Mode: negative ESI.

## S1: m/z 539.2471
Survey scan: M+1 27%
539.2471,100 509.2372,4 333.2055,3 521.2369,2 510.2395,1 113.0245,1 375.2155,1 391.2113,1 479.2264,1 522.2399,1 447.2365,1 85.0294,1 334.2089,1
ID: Precursor loses H2O to 521.2369, CH2O to 509.2372, C2H4O2 to 479.2264. Candidate ion formulas, none certain: C22H39N2O13-, score 0.32. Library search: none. Retention 377 s. Collision energy 15.

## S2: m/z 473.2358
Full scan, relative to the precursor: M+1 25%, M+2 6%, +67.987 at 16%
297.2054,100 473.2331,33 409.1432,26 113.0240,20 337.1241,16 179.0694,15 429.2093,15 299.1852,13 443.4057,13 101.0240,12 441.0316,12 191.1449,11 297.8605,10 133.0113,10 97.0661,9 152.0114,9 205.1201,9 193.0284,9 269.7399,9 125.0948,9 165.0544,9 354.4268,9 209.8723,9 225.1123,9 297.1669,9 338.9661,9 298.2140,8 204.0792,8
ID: Best ion formula, uncertain: C23H37O10-. A better scan would help confirm this. Retention 357 s. Collision energy 15.
Peaks: 97.0661 C6H9O-; 101.0240 C4H5O3-; 113.0240 C5H5O3-; 165.0544 C9H9O3-; 191.1449 C13H19O-; 225.1123 C12H17O4-; 297.2054 C17H29O4-; 299.1852 C16H27O5-; 429.2093 C21H33O9- (C2H4O lost); 473.2331 C23H37O10- precursor

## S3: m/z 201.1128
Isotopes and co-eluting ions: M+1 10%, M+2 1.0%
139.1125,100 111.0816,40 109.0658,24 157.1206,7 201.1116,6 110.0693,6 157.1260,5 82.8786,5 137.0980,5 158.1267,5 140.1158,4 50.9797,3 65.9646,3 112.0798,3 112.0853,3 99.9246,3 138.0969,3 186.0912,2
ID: C10H17O4-; most likely C10H18O4 as [M-H]-. No structure assigned. A better scan would help confirm this. Retention 374 s. Collision energy 15.
Peaks: 109.0658 C7H9O- (C3H8O3 lost); 111.0816 C7H11O- (C3H6O3 lost); 137.0980 C9H13O- (CH2O2 + H2O lost); 139.1125 C9H15O- (CH2O3 lost); 201.1116 C10H17O4- precursor

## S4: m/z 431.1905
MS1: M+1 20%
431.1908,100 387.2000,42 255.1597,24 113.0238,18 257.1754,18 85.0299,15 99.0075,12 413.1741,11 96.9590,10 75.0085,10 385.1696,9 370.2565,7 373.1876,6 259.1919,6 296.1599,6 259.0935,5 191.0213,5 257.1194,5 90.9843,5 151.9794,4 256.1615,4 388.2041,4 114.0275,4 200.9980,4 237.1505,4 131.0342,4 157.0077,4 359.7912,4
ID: Precursor loses CO2 to 387.2000, C6H8O6 to 255.1597. No confident formula. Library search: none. Retention 378 s. Collision energy 15.

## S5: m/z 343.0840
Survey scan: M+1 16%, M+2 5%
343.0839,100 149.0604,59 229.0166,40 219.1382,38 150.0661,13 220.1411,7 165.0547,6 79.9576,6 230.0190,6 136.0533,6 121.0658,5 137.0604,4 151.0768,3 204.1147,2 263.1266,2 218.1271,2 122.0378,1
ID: [M-H]- of C15H20O7S; best candidate, uncertain: gamma-CEHC sulfate, Cc1c(OS(=O)(=O)O)cc2c(c1C)OC(C)(CCC(=O)O)CC2. Retention 366 s. Collision energy 15.
Peaks: 121.0658 C8H9O-; 137.0604 C8H9O2-; 149.0604 C9H9O2-; 151.0768 C9H11O2-; 165.0547 C9H9O3-; 219.1382 C14H19O2-; 229.0166 C9H9O5S-; 263.1266 C15H19O4- (SO3 lost); 343.0839 C15H19O7S- precursor
Candidates for C15H20O7S [M-H]-, with the chance of each: gamma-CEHC sulfate, Cc1c(OS(=O)(=O)O)cc2c(c1C)OC(C)(CCC(=O)O)CC2 (53%); none of these (47%)

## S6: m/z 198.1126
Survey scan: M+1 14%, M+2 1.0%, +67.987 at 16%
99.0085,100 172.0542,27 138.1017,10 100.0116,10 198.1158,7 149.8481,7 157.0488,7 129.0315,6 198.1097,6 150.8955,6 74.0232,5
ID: C10H16NO3-; most likely C10H17NO3 as [M-H]-. No structure assigned. A better scan would help confirm this. Retention 363 s. Collision energy 15.
Peaks: 99.0085 C4H3O3- (C6H13N lost)

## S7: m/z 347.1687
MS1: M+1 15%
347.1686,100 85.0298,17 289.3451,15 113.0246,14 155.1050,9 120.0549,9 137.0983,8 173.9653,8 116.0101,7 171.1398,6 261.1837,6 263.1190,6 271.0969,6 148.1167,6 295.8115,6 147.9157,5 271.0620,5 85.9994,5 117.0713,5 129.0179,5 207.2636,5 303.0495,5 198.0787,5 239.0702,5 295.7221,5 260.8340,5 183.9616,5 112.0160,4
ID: Best ion formula, uncertain: C16H27O8-. A better scan would help confirm this. Retention 356 s. Collision energy 15.

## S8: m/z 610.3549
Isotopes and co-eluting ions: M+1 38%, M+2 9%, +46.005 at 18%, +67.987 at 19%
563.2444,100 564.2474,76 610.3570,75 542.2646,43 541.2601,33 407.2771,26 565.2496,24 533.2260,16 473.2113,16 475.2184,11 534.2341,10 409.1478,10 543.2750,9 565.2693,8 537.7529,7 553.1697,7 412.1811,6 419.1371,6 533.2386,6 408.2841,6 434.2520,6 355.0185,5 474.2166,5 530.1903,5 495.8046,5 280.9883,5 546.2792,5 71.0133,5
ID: Best ion formula, uncertain: C32H52NO10-. A better scan would help confirm this. Some main peaks are unassigned, so the spectrum may be mixed. Retention 358 s. Collision energy 15.

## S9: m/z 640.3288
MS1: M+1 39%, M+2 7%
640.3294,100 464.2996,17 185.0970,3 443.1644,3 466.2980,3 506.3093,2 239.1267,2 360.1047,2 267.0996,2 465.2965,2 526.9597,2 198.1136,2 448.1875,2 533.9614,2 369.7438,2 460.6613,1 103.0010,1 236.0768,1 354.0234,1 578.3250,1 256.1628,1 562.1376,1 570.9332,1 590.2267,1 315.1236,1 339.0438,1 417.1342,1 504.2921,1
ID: Precursor loses C6H8O6 to 464.2996. No confident formula. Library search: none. Retention 361 s. Collision energy 15.

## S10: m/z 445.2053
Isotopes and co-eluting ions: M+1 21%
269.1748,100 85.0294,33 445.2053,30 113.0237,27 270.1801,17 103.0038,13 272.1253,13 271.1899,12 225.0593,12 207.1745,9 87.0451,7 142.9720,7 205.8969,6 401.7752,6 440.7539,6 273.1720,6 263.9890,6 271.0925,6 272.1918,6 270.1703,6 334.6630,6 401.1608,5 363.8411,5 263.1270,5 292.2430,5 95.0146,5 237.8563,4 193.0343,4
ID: Best ion formula, uncertain: C21H33O10-. A better scan would help confirm this. Retention 368 s. Collision energy 15.
Peaks: 85.0294 C4H5O2-; 87.0451 C4H7O2-; 95.0146 C5H3O2-; 103.0038 C3H3O4-; 113.0237 C5H5O3-; 193.0343 C6H9O7-; 207.1745 C14H23O-; 225.0593 C7H13O8-; 263.1270 C15H19O4-; 269.1748 C15H25O4-; 271.1899 C15H27O4-; 273.1720 C14H25O5-; 445.2053 C21H33O10- precursor

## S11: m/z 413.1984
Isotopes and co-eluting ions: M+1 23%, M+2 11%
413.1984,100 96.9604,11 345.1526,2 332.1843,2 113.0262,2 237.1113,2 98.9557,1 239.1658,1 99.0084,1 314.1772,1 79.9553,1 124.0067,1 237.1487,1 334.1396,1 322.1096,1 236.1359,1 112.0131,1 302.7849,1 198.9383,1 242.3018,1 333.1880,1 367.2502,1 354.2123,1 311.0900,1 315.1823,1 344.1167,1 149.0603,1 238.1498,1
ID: Best ion formula, uncertain: C21H31O8-. The selected precursor is its M+2 isotope peak. Retention 370 s. Collision energy 15.

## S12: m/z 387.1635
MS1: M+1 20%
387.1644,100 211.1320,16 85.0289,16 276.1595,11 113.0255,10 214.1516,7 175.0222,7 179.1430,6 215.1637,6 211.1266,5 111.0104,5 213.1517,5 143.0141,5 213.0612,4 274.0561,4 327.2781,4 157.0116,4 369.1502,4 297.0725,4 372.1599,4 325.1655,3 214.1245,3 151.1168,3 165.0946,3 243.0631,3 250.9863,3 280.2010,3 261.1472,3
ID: Best ion formula, uncertain: C18H27O9-. A better scan would help confirm this. Retention 360 s. Collision energy 15.

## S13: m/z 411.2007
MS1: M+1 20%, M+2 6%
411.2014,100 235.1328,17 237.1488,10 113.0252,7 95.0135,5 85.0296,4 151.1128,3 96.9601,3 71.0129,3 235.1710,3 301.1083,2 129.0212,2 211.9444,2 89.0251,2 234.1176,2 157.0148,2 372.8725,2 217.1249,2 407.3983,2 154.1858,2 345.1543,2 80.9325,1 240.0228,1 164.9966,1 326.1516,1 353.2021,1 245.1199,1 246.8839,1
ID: Best ion formula, uncertain: C21H31O8-. A better scan would help confirm this. Retention 373 s. Collision energy 15.
Peaks: 71.0129 C3H3O2-; 85.0296 C4H5O2-; 89.0251 C3H5O3-; 95.0135 C5H3O2-; 113.0252 C5H5O3-; 151.1128 C10H15O-; 157.0148 C6H5O5-; 217.1249 C14H17O2-; 235.1328 C14H19O3-; 235.1710 C15H23O2-; 237.1488 C14H21O3-; 245.1199 C15H17O3-; 345.1543 C16H25O8- (C5H6 lost); 411.2014 C21H31O8- precursor

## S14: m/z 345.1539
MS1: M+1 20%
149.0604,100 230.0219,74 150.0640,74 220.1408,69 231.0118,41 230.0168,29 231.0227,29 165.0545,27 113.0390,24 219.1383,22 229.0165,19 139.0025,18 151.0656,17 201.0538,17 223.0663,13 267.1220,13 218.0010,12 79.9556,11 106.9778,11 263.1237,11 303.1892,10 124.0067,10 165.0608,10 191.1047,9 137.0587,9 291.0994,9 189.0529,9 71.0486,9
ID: Best ion formula, uncertain: C16H25O8-. May be an in-source fragment. Retention 367 s. Collision energy 15.

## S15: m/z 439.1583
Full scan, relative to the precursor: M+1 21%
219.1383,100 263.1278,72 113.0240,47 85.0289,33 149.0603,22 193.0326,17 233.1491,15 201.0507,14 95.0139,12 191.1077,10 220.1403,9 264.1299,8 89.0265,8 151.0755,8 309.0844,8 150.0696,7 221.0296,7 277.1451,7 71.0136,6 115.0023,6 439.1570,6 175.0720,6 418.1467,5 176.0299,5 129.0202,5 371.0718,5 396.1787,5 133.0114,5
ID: C21H27O10-; most likely C21H28O10 as [M-H]-. No structure assigned. Retention 369 s. Collision energy 15.
Peaks: 71.0136 C3H3O2-; 85.0289 C4H5O2-; 95.0139 C5H3O2-; 113.0240 C5H5O3-; 115.0023 C4H3O4-; 129.0202 C5H5O4-; 149.0603 C9H9O2-; 151.0755 C9H11O2-; 191.1077 C12H15O2-; 219.1383 C14H19O2-; 221.0296 C7H9O8-; 263.1278 C15H19O4-; 277.1451 C16H21O4-; 309.0844 C11H17O10-; 439.1570 C21H27O10- precursor
Candidates for C21H28O10 [M-H]-, with the chance of each: gamma-CEHC glucuronide, Cc1c(OC2OC(C(=O)O)C(O)C(O)C2O)cc2c(c1C)OC(C)(CCC(=O)O)CC2 (22%); Cc1c(O)cc2c(c1C)OC(C)(CCC(=O)OC1OC(C(=O)O)C(O)C(O)C1O)CC2 (in silico) (5%); none of these (73%)

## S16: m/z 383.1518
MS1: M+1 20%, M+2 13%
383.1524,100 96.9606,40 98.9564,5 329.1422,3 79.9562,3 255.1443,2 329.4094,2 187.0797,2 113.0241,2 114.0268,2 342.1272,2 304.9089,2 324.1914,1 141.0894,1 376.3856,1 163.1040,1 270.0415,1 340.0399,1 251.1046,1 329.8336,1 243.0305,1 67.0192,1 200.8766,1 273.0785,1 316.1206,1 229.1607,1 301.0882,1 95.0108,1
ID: C19H27O6S-; most likely C19H28O6S as [M-H]-. No structure assigned. Likely class: Steroids and steroid derivatives. A better scan would help confirm this. Retention 375 s. Collision energy 15.
Peaks: 96.9606 HO4S-; 113.0241 C5H5O3-; 187.0797 C9H15O2S-; 255.1443 C14H23O2S-; 329.1422 C16H25O5S- (C3H2O lost); 383.1524 C19H27O6S- precursor
Candidates for C19H28O6S [M-H]-, with the chance of each: 3beta-sulfooxy-16alpha-hydroxy-androst-5-en-17-one, CC12CCC3C(CC=C4CC(OS(=O)(=O)O)CCC43C)C1CC(O)C2=O (20%); CC12CCC3C(C(O)C=C4CC(OS(=O)(=O)O)CCC43C)C1CCC2=O (6%); CC12CCC3C(CC=C4CC(O)(OS(=O)(=O)O)CCC43C)C1CCC2=O (5%); 11-ketoetiocholanolone sulfate, CC12CC(=O)C3C(CCC4CC(OS(=O)(=O)O)CCC43C)C1CCC2=O (5%); 19-hydroxy-17-oxoandrost-5-en-3-yl sulfuric acid, CC12CCC3C(CC=C4CC(OS(=O)(=O)O)CCC43CO)C1CCC2=O (4%); none of these (60%)

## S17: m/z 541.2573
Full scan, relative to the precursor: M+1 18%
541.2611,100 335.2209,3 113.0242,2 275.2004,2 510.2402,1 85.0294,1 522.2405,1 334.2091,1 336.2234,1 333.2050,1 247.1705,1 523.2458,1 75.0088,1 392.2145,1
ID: Precursor loses H2O to 523.2458. Candidate ion formulas, none certain: C27H42O9P-, score 0.68; C22H41N2O13-, score 0.12; C29H37N2O8-, score 0.09. Top candidate: [M-H]- of C27H43O9P. Under C27H42O9P-: main product ions: 523.2458 C27H40O8P-, 335.2209 C20H31O4-, 333.2050 C20H29O4-, 275.2004 C18H27O2-, 247.1705 C16H23O2-, 113.0242 C5H5O3-, 85.0294 C4H5O2-, 75.0088 C2H3O3-. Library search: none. Retention 377 s. Collision energy 15.

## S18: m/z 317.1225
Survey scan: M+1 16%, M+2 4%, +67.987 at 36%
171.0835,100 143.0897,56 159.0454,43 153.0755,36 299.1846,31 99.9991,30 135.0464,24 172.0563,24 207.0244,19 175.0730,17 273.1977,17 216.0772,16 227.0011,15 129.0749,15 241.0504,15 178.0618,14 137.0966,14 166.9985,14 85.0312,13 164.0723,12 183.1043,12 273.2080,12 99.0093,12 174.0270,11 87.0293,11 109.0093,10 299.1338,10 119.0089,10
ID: Best ion formula, uncertain: C14H21O8-. A better scan would help confirm this. Some main peaks are unassigned, so the spectrum may be mixed. Retention 370 s. Collision energy 15.

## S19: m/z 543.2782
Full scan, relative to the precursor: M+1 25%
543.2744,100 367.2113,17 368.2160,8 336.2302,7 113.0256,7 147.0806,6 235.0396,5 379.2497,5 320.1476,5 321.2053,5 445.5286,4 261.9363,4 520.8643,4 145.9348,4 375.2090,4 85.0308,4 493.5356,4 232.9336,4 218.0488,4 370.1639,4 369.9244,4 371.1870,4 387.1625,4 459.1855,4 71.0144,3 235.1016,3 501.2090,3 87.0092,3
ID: No confident formula. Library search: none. Retention 375 s. Collision energy 15.

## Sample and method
Acquired on: Waters SYNAPT G2-S
